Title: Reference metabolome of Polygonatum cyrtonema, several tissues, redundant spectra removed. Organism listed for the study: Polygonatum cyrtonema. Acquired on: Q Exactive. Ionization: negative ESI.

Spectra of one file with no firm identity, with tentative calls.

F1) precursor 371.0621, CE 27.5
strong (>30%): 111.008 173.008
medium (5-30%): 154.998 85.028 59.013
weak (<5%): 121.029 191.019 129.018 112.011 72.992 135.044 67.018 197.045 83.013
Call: Best ion formula, uncertain: C15H15O11-.

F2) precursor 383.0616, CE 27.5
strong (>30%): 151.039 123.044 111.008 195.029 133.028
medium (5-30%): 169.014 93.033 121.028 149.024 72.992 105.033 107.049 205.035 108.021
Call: Likely formula C16H16O11 ([M-H]-, ion C16H15O11-).

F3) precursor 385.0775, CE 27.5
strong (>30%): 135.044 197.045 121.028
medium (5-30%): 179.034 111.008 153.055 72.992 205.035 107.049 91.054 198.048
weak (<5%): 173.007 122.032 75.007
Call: Likely formula C16H18O11 ([M-H]-, ion C16H17O11-).

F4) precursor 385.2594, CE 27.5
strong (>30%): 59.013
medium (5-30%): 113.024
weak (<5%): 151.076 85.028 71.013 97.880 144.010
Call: Best ion formula, uncertain: C21H37O6-.

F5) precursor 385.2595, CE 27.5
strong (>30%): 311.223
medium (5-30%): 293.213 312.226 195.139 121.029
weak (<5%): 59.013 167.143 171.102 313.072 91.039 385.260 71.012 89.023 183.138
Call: Ranked ion formulas (unconfirmed): C21H37O6- 0.39. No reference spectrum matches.

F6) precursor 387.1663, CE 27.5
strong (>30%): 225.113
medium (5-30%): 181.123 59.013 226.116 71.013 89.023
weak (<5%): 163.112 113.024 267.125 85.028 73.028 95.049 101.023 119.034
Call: Likely formula C18H28O9 ([M-H]-, ion C18H27O9-).
Peak formulas, by exact mass: 113.024 C5H5O3- | 181.123 C11H17O2- | 225.113 C12H17O4-

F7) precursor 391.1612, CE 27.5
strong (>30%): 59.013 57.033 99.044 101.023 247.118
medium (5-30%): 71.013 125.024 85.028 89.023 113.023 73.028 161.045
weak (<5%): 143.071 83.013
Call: Ranked ion formulas (unconfirmed): C18H23N4O6- 0.13. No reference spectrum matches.

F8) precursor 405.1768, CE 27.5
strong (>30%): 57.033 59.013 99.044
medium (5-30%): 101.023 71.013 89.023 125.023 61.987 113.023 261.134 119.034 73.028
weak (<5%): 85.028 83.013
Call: Ranked ion formulas (unconfirmed): C20H26FN4O2S- 0.77. Assuming C20H26FN4O2S-: peaks explained: 261.134 C13H22FO2S-, 119.034 C5H8FS-. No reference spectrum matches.

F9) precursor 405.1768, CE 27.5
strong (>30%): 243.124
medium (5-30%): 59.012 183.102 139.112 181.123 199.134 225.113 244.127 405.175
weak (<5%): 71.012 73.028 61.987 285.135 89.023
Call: Ranked ion formulas (unconfirmed): C20H26FN4O2S- 0.77. The first would be C20H27FN4O2S as [M-H]-. Assuming C20H26FN4O2S-: fragment formulas: 243.124 C13H20FOS-, 225.113 C13H18FS-. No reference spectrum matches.

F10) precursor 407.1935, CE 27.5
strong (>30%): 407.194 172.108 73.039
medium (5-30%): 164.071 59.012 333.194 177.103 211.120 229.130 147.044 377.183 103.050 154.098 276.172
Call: Best ion formula, uncertain: C19H27N4O6-.
Peak formulas, by exact mass: 147.044 C7H5N3O-• | 172.108 C7H14N3O2- | 229.130 C9H17N4O3- | 276.172 C15H22N3O2- | 333.194 C17H25N4O3- (C2H2O3 lost) | 377.183 C18H25N4O5- (CH2O lost) | 407.194 C19H27N4O6- precursor

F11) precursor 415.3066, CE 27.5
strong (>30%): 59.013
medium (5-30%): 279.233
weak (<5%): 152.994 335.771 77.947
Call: Best ion formula, uncertain: C23H43O6-.

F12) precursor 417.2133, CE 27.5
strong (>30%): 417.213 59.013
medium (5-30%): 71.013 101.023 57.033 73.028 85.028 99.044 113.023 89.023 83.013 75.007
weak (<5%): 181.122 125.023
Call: Ranked ion formulas (unconfirmed): C21H29N4O5- 0.30. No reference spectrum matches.

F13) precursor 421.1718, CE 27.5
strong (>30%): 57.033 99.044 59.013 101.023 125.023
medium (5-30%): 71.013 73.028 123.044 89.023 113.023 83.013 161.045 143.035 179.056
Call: Best ion formula, uncertain: C18H29O11-. The call may need more than this one scan.

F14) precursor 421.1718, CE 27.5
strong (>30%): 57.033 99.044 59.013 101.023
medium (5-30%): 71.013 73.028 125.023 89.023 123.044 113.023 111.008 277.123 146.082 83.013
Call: Best ion formula, uncertain: C18H29O11-. The call may need more than this one scan.

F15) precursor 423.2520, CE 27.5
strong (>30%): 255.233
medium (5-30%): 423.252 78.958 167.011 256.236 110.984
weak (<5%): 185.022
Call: Ranked ion formulas (unconfirmed): C20H40O7P- 0.14. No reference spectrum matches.

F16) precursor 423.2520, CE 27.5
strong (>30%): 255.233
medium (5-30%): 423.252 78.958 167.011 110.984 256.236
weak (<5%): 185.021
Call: Tentatively CCCCCCCCCCCCCCCC(=O)OCC(O)COP(=O)(O)OC or a related isomer (C20H41O7P, [M-H]-). Likely class: Glycerophospholipids.
Chance of each structure for C20H41O7P [M-H]-: CCCCCCCCCCCCCCCC(=O)OCC(O)COP(=O)(O)OC, p=0.56 | CCCCCCCCCCCCCCCC(=O)OC(CO)COP(=O)(O)OC (in silico), p=0.04 | (2-methoxy-3-phosphonooxypropyl) hexadecanoate, CCCCCCCCCCCCCCCC(=O)OCC(COP(=O)(O)O)OC, p=0.04 | something else, p=0.36
Peak formulas, by exact mass: 167.011 C4H8O5P- | 255.233 C16H31O2- | 423.252 C20H40O7P- precursor

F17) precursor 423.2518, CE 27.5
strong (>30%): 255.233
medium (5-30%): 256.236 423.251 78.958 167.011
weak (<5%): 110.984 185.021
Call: Tentatively CCCCCCCCCCCCCCCC(=O)OCC(O)COP(=O)(O)OC or a related isomer (C20H41O7P, [M-H]-). Likely class: Glycerophospholipids.
Chance of each structure for C20H41O7P [M-H]-: CCCCCCCCCCCCCCCC(=O)OCC(O)COP(=O)(O)OC, p=0.56 | CCCCCCCCCCCCCCCC(=O)OC(CO)COP(=O)(O)OC (in silico), p=0.04 | (2-methoxy-3-phosphonooxypropyl) hexadecanoate, CCCCCCCCCCCCCCCC(=O)OCC(COP(=O)(O)O)OC, p=0.04 | something else, p=0.36
Peak formulas, by exact mass: 255.233 C16H31O2- | 423.251 C20H40O7P- precursor

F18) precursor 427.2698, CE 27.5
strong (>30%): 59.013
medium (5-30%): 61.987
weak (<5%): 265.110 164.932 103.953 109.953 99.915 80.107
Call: Best ion formula, uncertain: C23H39O7-.

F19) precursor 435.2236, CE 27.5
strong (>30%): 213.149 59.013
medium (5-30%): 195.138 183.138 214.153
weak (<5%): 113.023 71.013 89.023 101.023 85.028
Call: Ranked ion formulas (unconfirmed): C21H31N4O6- 0.09. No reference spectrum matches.

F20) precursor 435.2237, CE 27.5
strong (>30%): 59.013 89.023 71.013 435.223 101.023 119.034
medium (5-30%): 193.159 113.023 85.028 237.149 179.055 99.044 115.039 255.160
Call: Ranked ion formulas (unconfirmed): C21H31N4O6- 0.08. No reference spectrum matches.

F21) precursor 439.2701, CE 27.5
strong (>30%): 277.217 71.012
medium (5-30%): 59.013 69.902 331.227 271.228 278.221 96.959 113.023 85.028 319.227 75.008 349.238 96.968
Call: Ion formula C24H39O7-; adduct and structure open.

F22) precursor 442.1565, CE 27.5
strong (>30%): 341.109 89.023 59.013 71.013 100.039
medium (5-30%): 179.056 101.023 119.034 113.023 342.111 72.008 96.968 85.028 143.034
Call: Likely formula C16H29NO13 ([M-H]-, ion C16H28NO13-).

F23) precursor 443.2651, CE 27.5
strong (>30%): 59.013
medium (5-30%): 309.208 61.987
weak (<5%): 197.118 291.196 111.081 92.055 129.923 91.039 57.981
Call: Ranked ion formulas (unconfirmed): C24H35N4O4- 0.09. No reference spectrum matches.

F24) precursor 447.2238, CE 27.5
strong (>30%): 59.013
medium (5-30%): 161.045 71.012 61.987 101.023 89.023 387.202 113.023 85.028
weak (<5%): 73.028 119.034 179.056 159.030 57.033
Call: Ranked ion formulas (unconfirmed): C22H31N4O6- 0.24. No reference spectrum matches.

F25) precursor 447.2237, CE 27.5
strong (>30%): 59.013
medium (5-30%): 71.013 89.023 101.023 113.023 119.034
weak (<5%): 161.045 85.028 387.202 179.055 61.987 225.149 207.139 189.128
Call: Ranked ion formulas (unconfirmed): C22H31N4O6- 0.13. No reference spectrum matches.

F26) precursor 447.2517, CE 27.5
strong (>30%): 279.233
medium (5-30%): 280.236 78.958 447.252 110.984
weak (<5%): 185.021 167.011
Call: Tentatively CCCCCC=CCC=CCCCCCCCC(=O)OCC(O)COP(=O)(O)OC or a related isomer (C22H41O7P, [M-H]-). Likely class: Glycerophospholipids.
Chance of each structure for C22H41O7P [M-H]-: CCCCCC=CCC=CCCCCCCCC(=O)OCC(O)COP(=O)(O)OC, p=0.55 | CCCCCC=CCC=CCCCCCCCC(=O)OC(CO)COP(=O)(O)OC (in silico), p=0.06 | something else, p=0.39
Peak formulas, by exact mass: 279.233 C18H31O2- | 447.252 C22H40O7P- precursor

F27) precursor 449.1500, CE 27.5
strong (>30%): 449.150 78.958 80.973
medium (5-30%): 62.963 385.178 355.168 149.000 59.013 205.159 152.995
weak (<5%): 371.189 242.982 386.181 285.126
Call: Likely formula C19H32O8P2 ([M-H]-, ion C19H31O8P2-).

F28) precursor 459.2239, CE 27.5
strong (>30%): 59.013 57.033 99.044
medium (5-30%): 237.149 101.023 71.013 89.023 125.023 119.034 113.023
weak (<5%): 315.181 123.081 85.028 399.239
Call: Ranked ion formulas (unconfirmed): C23H31N4O6- 0.29. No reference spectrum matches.

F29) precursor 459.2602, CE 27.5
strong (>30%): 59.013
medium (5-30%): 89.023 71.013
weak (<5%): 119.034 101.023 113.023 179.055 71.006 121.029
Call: Ranked ion formulas (unconfirmed): C24H35N4O5- 0.21. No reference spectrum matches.
